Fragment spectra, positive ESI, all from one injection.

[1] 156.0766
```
72.081 | 2
74.097 | 32
82.053 | 2
83.061 | 7 [C4H7N2+ (*Cc1c[nH]cn1)]
85.076 | 2
93.045 | 5 [C5H5N2+ loss of CH5NO2]
95.061 | 7 [C5H7N2+ loss of CH3NO2]
96.969 | 2
110.071 | 100 [C5H8N3+ histidine immonium]
112.052 | 4
130.063 | 21
156.076 | 16 [C6H10N3O2+ precursor]
```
[M+H]+ of C6H9N3O2, probably histidine, NC(Cc1c[nH]cn1)C(=O)O. Class: Carboxylic acids and derivatives. tR 0.2 min.
Candidates for C6H9N3O2 [M+H]+, with the chance of each: histidine, NC(Cc1c[nH]cn1)C(=O)O 90% | not listed 10%

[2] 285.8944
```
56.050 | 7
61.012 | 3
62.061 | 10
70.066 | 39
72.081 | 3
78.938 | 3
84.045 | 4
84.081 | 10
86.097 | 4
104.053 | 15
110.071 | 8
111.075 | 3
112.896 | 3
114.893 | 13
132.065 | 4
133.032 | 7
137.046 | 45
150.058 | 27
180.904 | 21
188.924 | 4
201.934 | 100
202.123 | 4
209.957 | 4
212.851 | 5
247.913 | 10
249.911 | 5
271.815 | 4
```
Small ions: 84.081 C5H10N+, 70.066 C4H8N+, 62.061 C2H8NO+, 56.050 C3H6N+. Possible markers: 70.066 (proline immonium). tR 0.3 min.

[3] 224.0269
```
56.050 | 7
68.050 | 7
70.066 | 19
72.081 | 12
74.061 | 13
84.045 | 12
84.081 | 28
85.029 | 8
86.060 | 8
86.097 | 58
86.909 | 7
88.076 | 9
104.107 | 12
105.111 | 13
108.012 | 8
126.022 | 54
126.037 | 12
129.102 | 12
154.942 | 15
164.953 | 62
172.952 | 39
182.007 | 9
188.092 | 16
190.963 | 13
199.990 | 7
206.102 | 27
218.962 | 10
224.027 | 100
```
Losses from the precursor: C3H9N to 164.953. tR 0.4 min.

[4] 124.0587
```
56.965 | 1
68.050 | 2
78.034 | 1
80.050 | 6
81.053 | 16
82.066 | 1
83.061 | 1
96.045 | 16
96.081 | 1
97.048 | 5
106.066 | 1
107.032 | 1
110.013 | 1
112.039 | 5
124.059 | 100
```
Losses from the precursor: HNCO to 81.053. tR 1.2 min.

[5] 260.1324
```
55.055 | 4 [C4H7+]
58.996 | 4
67.055 | 4
69.034 | 3
69.070 | 5 [C5H9+]
70.066 | 2
71.086 | 6 [C5H11+]
76.022 | 5 [C2H6NS+]
79.055 | 6 [C6H7+]
81.070 | 2
83.050 | 17 [C5H7O+]
84.045 | 3
84.081 | 7 [C5H10N+]
85.029 | 7 [C4H5O2+]
86.097 | 7 [C5H12N+]
93.070 | 7 [C7H9+]
95.086 | 4 [C7H11+]
97.065 | 3
99.081 | 3
105.001 | 3
118.061 | 3
121.101 | 2
122.027 | 27 [C3H8NO2S+]
129.103 | 2
130.086 | 3
139.112 | 100 [C9H15O+]
242.121 | 8 [C12H20NO2S+ loss of H2O]
260.129 | 3 [C12H22NO3S+ precursor]
```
Ion C12H22NO3S+, likely [M+H]+ of C12H21NO3S; structure open. tR 2.3 min.

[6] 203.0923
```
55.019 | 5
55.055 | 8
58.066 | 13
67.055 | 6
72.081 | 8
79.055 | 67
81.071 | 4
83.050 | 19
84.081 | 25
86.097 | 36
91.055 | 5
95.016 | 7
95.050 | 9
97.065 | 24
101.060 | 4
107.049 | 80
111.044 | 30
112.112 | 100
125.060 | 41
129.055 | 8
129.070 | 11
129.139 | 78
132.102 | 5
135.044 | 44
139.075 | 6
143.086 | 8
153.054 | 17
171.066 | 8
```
Small ions: 143.086 C11H11+, 129.070 C10H9+, 97.065 C6H9O+, 95.050 C6H7O+, 84.081 C5H10N+, 83.050 C5H7O+, 79.055 C6H7+, 72.081 C4H10N+, 67.055 C5H7+, 58.066 C3H8N+, 55.055 C4H7+. Possible markers: 84.081 (lysine or pipecolate immonium). tR 2.3 min.

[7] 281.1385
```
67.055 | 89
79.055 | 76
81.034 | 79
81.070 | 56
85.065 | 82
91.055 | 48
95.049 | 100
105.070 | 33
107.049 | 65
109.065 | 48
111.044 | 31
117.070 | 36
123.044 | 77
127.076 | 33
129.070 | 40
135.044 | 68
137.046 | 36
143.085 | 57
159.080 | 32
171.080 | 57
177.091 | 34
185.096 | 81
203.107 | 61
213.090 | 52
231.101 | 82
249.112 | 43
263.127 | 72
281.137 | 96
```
Small ions: 143.085 C11H11+, 129.070 C10H9+, 127.076 C7H11O2+, 117.070 C9H9+, 111.044 C6H7O2+, 105.070 C8H9+, 95.049 C6H7O+, 91.055 C7H7+, 85.065 C5H9O+, 81.070 C6H9+, 81.034 C5H5O+, 79.055 C6H7+, 67.055 C5H7+. Possible markers: 91.055 (benzyl or tropylium). tR 2.3 min.

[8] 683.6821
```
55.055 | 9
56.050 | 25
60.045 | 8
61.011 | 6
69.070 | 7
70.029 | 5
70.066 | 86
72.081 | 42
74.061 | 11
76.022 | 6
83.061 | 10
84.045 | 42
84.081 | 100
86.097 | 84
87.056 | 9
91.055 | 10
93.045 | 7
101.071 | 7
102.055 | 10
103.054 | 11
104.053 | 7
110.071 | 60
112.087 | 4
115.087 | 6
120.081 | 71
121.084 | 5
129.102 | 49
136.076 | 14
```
Small ions: 120.081 C8H10N+, 115.087 C5H11N2O+, 110.071 C5H8N3+, 103.054 C8H7+, 102.055 C4H8NO2+, 101.071 C4H9N2O+, 93.045 C5H5N2+, 91.055 C7H7+, 87.056 C3H7N2O+, 86.097 C5H12N+, 84.081 C5H10N+, 84.045 C4H6NO+, 83.061 C4H7N2+, 74.061 C3H8NO+, 72.081 C4H10N+, 70.066 C4H8N+, 69.070 C5H9+, 60.045 C2H6NO+, 56.050 C3H6N+, 55.055 C4H7+. Possible markers: 120.081 (phenylalanine immonium), 110.071 (histidine immonium), 86.097 (leucine or isoleucine immonium). tR 2.4 min.

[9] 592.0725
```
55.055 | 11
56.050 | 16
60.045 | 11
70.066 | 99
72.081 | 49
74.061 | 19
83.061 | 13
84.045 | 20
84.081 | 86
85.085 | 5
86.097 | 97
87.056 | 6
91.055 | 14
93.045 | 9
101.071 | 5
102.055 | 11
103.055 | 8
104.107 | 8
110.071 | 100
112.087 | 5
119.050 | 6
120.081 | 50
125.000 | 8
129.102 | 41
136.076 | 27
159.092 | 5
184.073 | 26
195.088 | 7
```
Candidate ion formulas, none certain: C16H22N3O21+, score 0.11. Small ions: 159.092 C10H11N2+, 120.081 C8H10N+, 110.071 C5H8N3+, 104.107 C5H14NO+, 103.055 C8H7+, 102.055 C4H8NO2+, 101.071 C4H9N2O+, 93.045 C5H5N2+, 91.055 C7H7+, 87.056 C3H7N2O+, 86.097 C5H12N+, 84.081 C5H10N+, 84.045 C4H6NO+, 83.061 C4H7N2+, 74.061 C3H8NO+, 72.081 C4H10N+, 70.066 C4H8N+, 60.045 C2H6NO+, 56.050 C3H6N+, 55.055 C4H7+. Possible markers: 120.081 (phenylalanine immonium), 110.071 (histidine immonium), 84.081 (lysine or pipecolate immonium). tR 2.4 min.

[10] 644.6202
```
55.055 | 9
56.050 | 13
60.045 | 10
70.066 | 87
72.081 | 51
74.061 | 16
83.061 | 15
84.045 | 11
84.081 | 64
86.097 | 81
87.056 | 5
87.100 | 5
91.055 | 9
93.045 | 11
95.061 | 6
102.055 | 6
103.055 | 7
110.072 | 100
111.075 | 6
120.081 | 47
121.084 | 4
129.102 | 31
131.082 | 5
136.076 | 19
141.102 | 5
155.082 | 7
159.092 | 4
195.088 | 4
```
Small ions: 120.081 C8H10N+, 110.072 C5H8N3+, 103.055 C8H7+, 102.055 C4H8NO2+, 95.061 C5H7N2+, 93.045 C5H5N2+, 91.055 C7H7+, 86.097 C5H12N+, 84.081 C5H10N+, 84.045 C4H6NO+, 83.061 C4H7N2+, 74.061 C3H8NO+, 72.081 C4H10N+, 70.066 C4H8N+, 60.045 C2H6NO+, 56.050 C3H6N+, 55.055 C4H7+. Possible markers: 120.081 (phenylalanine immonium), 110.072 (histidine immonium), 86.097 (leucine or isoleucine immonium). tR 2.4 min.

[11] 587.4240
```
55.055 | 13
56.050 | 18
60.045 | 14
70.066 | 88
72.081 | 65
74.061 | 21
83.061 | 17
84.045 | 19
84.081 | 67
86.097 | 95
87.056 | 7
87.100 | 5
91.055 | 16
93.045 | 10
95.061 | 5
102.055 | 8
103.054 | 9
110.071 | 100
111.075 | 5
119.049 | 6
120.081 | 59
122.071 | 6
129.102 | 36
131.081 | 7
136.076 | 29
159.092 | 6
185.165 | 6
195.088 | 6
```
Small ions: 159.092 C10H11N2+, 131.081 C5H11N2O2+, 122.071 C6H8N3+, 120.081 C8H10N+, 110.071 C5H8N3+, 103.054 C8H7+, 102.055 C4H8NO2+, 95.061 C5H7N2+, 93.045 C5H5N2+, 91.055 C7H7+, 87.056 C3H7N2O+, 86.097 C5H12N+, 84.081 C5H10N+, 84.045 C4H6NO+, 83.061 C4H7N2+, 74.061 C3H8NO+, 72.081 C4H10N+, 70.066 C4H8N+, 60.045 C2H6NO+, 56.050 C3H6N+, 55.055 C4H7+. Possible markers: 120.081 (phenylalanine immonium), 110.071 (histidine immonium), 91.055 (benzyl or tropylium). tR 2.4 min.

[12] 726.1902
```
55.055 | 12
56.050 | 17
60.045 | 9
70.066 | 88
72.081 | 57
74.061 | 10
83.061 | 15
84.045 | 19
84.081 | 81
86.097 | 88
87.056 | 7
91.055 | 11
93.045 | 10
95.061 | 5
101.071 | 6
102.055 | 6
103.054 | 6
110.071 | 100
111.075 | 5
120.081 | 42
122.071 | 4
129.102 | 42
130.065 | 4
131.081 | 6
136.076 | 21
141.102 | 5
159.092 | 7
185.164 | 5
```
Small ions: 159.092 C10H11N2+, 131.081 C5H11N2O2+, 120.081 C8H10N+, 110.071 C5H8N3+, 103.054 C8H7+, 102.055 C4H8NO2+, 101.071 C4H9N2O+, 93.045 C5H5N2+, 91.055 C7H7+, 87.056 C3H7N2O+, 86.097 C5H12N+, 84.081 C5H10N+, 84.045 C4H6NO+, 83.061 C4H7N2+, 74.061 C3H8NO+, 72.081 C4H10N+, 70.066 C4H8N+, 60.045 C2H6NO+, 56.050 C3H6N+, 55.055 C4H7+. Possible markers: 120.081 (phenylalanine immonium), 110.071 (histidine immonium), 86.097 (leucine or isoleucine immonium). tR 2.4 min.

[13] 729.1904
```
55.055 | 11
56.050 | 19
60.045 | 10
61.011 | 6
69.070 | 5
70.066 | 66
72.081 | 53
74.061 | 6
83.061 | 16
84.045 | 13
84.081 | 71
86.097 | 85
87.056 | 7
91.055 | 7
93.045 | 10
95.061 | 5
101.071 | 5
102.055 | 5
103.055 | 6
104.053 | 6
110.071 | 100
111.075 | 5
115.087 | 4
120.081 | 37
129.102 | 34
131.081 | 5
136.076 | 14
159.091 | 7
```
Small ions: 159.091 C10H11N2+, 131.081 C5H11N2O2+, 120.081 C8H10N+, 110.071 C5H8N3+, 103.055 C8H7+, 102.055 C4H8NO2+, 95.061 C5H7N2+, 93.045 C5H5N2+, 91.055 C7H7+, 87.056 C3H7N2O+, 86.097 C5H12N+, 84.081 C5H10N+, 84.045 C4H6NO+, 83.061 C4H7N2+, 74.061 C3H8NO+, 72.081 C4H10N+, 70.066 C4H8N+, 60.045 C2H6NO+, 56.050 C3H6N+, 55.055 C4H7+. Possible markers: 120.081 (phenylalanine immonium), 110.071 (histidine immonium), 86.097 (leucine or isoleucine immonium). tR 2.4 min.

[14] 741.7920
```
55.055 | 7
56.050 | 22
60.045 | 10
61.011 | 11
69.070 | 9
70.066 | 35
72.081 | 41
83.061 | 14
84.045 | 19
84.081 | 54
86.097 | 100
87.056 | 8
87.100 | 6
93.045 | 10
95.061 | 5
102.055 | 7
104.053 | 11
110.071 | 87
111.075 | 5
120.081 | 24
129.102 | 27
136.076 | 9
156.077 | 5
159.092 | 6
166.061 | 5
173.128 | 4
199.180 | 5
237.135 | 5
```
Small ions: 159.092 C10H11N2+, 120.081 C8H10N+, 110.071 C5H8N3+, 102.055 C4H8NO2+, 93.045 C5H5N2+, 87.056 C3H7N2O+, 86.097 C5H12N+, 84.081 C5H10N+, 84.045 C4H6NO+, 83.061 C4H7N2+, 72.081 C4H10N+, 70.066 C4H8N+, 69.070 C5H9+, 60.045 C2H6NO+, 56.050 C3H6N+, 55.055 C4H7+. Possible markers: 120.081 (phenylalanine immonium), 110.071 (histidine immonium), 86.097 (leucine or isoleucine immonium). tR 2.5 min.

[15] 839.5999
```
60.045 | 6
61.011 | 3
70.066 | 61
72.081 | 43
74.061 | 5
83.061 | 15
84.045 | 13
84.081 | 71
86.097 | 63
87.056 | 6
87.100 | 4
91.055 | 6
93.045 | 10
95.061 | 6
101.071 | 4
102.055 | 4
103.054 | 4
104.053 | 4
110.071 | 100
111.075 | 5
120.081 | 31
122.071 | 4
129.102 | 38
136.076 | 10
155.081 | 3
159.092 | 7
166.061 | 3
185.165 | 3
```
Small ions: 159.092 C10H11N2+, 120.081 C8H10N+, 110.071 C5H8N3+, 95.061 C5H7N2+, 93.045 C5H5N2+, 91.055 C7H7+, 87.056 C3H7N2O+, 86.097 C5H12N+, 84.081 C5H10N+, 84.045 C4H6NO+, 83.061 C4H7N2+, 74.061 C3H8NO+, 72.081 C4H10N+, 70.066 C4H8N+, 60.045 C2H6NO+. Possible markers: 120.081 (phenylalanine immonium), 110.071 (histidine immonium), 86.097 (leucine or isoleucine immonium). tR 2.5 min.

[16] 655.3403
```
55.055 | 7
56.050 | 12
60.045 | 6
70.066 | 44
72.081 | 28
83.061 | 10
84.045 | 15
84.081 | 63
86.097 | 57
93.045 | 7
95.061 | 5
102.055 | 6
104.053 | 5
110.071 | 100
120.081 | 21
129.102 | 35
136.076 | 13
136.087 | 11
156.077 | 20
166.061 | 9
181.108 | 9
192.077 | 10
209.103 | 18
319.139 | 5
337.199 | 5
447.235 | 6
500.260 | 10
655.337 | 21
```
Small ions: 156.077 C6H10N3O2+, 136.087 C7H10N3+, 120.081 C8H10N+, 110.071 C5H8N3+, 102.055 C4H8NO2+, 95.061 C5H7N2+, 93.045 C5H5N2+, 86.097 C5H12N+, 84.081 C5H10N+, 84.045 C4H6NO+, 83.061 C4H7N2+, 72.081 C4H10N+, 70.066 C4H8N+, 60.045 C2H6NO+, 56.050 C3H6N+, 55.055 C4H7+. Possible markers: 120.081 (phenylalanine immonium), 110.071 (histidine immonium), 84.081 (lysine or pipecolate immonium). tR 2.5 min.

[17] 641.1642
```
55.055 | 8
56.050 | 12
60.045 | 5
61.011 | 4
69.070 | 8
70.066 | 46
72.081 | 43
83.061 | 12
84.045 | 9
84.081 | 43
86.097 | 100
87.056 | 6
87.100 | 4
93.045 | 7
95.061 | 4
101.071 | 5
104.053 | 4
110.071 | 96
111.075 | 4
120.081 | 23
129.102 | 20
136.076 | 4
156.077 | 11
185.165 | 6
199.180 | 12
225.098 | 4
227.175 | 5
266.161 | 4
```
Small ions: 156.077 C6H10N3O2+, 120.081 C8H10N+, 110.071 C5H8N3+, 93.045 C5H5N2+, 87.056 C3H7N2O+, 86.097 C5H12N+, 84.081 C5H10N+, 84.045 C4H6NO+, 83.061 C4H7N2+, 72.081 C4H10N+, 70.066 C4H8N+, 69.070 C5H9+, 60.045 C2H6NO+, 56.050 C3H6N+, 55.055 C4H7+. Possible markers: 120.081 (phenylalanine immonium), 110.071 (histidine immonium), 86.097 (leucine or isoleucine immonium). tR 2.5 min.

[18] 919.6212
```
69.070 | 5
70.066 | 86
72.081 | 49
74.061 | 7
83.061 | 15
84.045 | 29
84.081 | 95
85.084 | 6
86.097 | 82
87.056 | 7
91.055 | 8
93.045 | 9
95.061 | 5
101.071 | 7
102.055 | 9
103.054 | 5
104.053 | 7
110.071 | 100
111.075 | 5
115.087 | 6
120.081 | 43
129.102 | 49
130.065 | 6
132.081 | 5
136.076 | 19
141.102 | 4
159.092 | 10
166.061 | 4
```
Small ions: 159.092 C10H11N2+, 130.065 C9H8N+, 120.081 C8H10N+, 115.087 C5H11N2O+, 110.071 C5H8N3+, 102.055 C4H8NO2+, 101.071 C4H9N2O+, 93.045 C5H5N2+, 91.055 C7H7+, 87.056 C3H7N2O+, 86.097 C5H12N+, 84.081 C5H10N+, 84.045 C4H6NO+, 83.061 C4H7N2+, 74.061 C3H8NO+, 72.081 C4H10N+, 70.066 C4H8N+, 69.070 C5H9+. Possible markers: 120.081 (phenylalanine immonium), 110.071 (histidine immonium), 86.097 (leucine or isoleucine immonium). tR 2.5 min.

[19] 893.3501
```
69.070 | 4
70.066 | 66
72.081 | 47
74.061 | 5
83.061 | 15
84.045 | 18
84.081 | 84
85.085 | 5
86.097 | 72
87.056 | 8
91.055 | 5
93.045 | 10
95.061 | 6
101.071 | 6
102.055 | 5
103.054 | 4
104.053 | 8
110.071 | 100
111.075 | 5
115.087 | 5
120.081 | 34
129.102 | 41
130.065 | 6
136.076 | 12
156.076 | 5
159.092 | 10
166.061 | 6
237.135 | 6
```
Small ions: 159.092 C10H11N2+, 156.076 C6H10N3O2+, 130.065 C9H8N+, 120.081 C8H10N+, 110.071 C5H8N3+, 102.055 C4H8NO2+, 101.071 C4H9N2O+, 95.061 C5H7N2+, 93.045 C5H5N2+, 87.056 C3H7N2O+, 86.097 C5H12N+, 84.081 C5H10N+, 84.045 C4H6NO+, 83.061 C4H7N2+, 74.061 C3H8NO+, 72.081 C4H10N+, 70.066 C4H8N+. Possible markers: 120.081 (phenylalanine immonium), 110.071 (histidine immonium), 86.097 (leucine or isoleucine immonium). tR 2.5 min.

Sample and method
Organism: Golden Syrian hamster
Acquired on: Q Exactive Plus
Run details: health: infected with Leishmania donovani; treatment: no antibiotics; material: spleen; method: C8 column, positive mode, Q Exactive Plus
Project: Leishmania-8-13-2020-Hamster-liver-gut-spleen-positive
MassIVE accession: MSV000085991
